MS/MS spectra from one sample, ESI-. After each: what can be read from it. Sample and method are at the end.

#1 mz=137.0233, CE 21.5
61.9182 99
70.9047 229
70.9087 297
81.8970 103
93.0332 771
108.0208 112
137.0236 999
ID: Losses from the precursor: CO2 to 93.0332. Formula: undetermined. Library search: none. The spectrum may be mixed. Retention 10.7 min.

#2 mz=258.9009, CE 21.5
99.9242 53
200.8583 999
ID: Likely inorganic or metal-containing ion. This scan alone may not settle the call. Retention 10.7 min.

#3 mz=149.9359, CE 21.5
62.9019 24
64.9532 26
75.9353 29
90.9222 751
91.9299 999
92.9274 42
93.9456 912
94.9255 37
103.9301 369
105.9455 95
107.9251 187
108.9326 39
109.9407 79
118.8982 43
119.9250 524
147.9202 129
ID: Likely inorganic or metal-containing ion. Retention 10.7 min.

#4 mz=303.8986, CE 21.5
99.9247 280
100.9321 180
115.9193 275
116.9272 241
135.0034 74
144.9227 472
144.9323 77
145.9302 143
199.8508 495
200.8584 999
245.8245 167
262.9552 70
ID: Likely inorganic or metal-containing ion. Retention 10.7 min.

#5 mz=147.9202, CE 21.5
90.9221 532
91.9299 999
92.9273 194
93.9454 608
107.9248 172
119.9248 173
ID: Likely inorganic or metal-containing ion. Retention 10.7 min.

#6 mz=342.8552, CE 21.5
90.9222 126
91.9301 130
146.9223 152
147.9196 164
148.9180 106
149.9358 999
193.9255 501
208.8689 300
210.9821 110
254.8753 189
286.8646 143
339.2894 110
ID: Likely inorganic or metal-containing ion. Retention 10.7 min.

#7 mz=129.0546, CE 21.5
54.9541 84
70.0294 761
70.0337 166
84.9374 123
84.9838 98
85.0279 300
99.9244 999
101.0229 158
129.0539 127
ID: Formula: undetermined. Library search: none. The spectrum may be mixed. Retention 10.7 min.

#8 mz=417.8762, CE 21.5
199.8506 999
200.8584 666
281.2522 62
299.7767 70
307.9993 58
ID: Likely inorganic or metal-containing ion. Retention 10.7 min.

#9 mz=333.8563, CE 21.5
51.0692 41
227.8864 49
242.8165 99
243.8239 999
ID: Likely inorganic or metal-containing ion. Retention 10.7 min.

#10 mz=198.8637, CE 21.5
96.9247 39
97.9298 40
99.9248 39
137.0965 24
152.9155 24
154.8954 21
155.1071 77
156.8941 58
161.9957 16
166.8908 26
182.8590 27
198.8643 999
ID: Likely inorganic or metal-containing ion. The spectrum may be mixed. Retention 10.7 min.

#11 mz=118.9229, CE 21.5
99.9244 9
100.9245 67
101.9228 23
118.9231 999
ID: Likely inorganic or metal-containing ion. Retention 10.7 min.

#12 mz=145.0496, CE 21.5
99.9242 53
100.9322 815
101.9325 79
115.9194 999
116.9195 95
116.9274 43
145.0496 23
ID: Likely inorganic or metal-containing ion. The spectrum may be mixed. Retention 10.7 min.

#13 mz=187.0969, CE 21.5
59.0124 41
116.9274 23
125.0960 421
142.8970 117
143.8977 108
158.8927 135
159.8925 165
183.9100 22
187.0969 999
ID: Likely inorganic or metal-containing ion. This scan alone may not settle the call. Retention 10.7 min.

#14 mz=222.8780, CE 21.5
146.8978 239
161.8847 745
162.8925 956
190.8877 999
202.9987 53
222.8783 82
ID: Likely inorganic or metal-containing ion. Retention 10.7 min.

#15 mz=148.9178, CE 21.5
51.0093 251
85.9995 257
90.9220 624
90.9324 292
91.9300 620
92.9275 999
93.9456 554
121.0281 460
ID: Likely inorganic or metal-containing ion. Retention 10.7 min.

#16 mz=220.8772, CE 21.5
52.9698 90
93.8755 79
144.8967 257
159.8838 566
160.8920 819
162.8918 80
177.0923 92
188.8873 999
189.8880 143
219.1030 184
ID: Likely inorganic or metal-containing ion. Retention 10.7 min.

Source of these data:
Source: Solanum lycopersicum
MS platform: Thermo Q Exactive Plus Orbitrap
Treatment: control (no waterlogging)
Material: roots
Method: C30 reversed phase, negative mode
Extract: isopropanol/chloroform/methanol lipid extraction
Strain: Moneymaker
Run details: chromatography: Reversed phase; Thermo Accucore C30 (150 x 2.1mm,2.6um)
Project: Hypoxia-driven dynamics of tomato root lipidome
